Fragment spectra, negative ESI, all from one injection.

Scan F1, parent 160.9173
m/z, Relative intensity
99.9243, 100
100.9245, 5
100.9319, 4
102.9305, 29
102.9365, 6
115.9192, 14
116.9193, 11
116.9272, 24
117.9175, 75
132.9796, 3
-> Reads as inorganic or metal-containing ion. The spectrum may be mixed. Observed at 23.6 min. Energy setting: 21.5.

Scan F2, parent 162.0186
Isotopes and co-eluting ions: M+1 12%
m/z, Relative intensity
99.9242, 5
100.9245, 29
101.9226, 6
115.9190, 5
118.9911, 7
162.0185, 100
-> Reads as inorganic or metal-containing ion. Observed at 23.6 min. Energy setting: 21.5.

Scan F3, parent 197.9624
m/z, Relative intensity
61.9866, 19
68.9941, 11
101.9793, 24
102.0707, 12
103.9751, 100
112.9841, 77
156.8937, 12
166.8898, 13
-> Reads as inorganic or metal-containing ion. Observed at 23.7 min. Energy setting: 21.5.

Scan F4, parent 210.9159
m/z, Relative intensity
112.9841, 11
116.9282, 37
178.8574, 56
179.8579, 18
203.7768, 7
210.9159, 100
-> Reads as inorganic or metal-containing ion. Observed at 23.7 min. Energy setting: 21.5.

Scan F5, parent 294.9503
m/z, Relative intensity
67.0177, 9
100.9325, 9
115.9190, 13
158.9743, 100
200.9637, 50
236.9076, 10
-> Reads as inorganic or metal-containing ion. Observed at 23.7 min. Energy setting: 21.5.

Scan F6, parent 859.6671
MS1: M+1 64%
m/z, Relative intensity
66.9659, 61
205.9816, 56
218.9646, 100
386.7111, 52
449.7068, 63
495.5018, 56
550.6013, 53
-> Tentative composition C52H91O9-. A better scan would help confirm this. Some main peaks are unassigned, so the spectrum may be mixed. Observed at 23.7 min. Energy setting: 21.5.

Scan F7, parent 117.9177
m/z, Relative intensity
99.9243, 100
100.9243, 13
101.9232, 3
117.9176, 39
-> Reads as inorganic or metal-containing ion. A better scan would help confirm this. The spectrum may be mixed. Observed at 23.7 min. Energy setting: 21.5.

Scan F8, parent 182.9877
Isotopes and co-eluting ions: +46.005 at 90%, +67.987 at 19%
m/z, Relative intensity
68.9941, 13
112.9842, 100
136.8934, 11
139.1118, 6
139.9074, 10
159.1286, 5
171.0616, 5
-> Reads as inorganic or metal-containing ion. A better scan would help confirm this. Observed at 23.7 min. Energy setting: 21.5.

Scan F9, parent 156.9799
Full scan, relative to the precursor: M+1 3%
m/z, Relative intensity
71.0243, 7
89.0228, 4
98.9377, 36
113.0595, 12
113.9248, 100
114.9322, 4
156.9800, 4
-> Reads as inorganic or metal-containing ion. Observed at 23.7 min. Energy setting: 21.5.

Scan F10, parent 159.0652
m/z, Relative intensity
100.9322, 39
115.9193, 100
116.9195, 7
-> Reads as inorganic or metal-containing ion. The spectrum may be mixed. Observed at 23.7 min. Energy setting: 21.5.

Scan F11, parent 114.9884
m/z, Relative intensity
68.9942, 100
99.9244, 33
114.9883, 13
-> Reads as inorganic or metal-containing ion. A better scan would help confirm this. Observed at 23.8 min. Energy setting: 21.5.

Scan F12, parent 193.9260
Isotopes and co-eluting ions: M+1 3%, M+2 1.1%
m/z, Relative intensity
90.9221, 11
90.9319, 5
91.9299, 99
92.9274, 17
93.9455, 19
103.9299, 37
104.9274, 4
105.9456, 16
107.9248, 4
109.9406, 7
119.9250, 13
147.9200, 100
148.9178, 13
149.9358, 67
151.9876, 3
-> Reads as inorganic or metal-containing ion. Observed at 23.8 min. Energy setting: 21.5.

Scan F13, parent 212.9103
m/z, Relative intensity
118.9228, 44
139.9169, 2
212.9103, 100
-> Reads as inorganic or metal-containing ion. A better scan would help confirm this. Observed at 23.8 min. Energy setting: 21.5.

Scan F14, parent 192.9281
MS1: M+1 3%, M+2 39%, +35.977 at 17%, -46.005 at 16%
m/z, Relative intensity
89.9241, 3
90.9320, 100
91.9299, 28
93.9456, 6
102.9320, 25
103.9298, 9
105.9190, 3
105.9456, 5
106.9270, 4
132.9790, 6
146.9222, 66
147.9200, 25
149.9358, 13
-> Reads as inorganic or metal-containing ion. Observed at 23.8 min. Energy setting: 21.5.

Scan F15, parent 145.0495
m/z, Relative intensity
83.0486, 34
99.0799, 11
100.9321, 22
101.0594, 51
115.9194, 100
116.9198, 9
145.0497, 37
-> Reads as inorganic or metal-containing ion. A better scan would help confirm this. The spectrum may be mixed. Observed at 23.8 min. Energy setting: 21.5.

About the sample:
Source: Solanum lycopersicum
Mass spectrometer: Thermo Q Exactive Plus Orbitrap
Preparation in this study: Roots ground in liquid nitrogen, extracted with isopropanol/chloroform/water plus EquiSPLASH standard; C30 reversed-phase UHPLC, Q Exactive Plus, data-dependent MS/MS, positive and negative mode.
This injection: strain: Moneymaker; extract: isopropanol/chloroform/methanol lipid extraction; material: roots; method: C30 reversed phase, negative mode; treatment: hypoxia (48 h waterlogging)
Data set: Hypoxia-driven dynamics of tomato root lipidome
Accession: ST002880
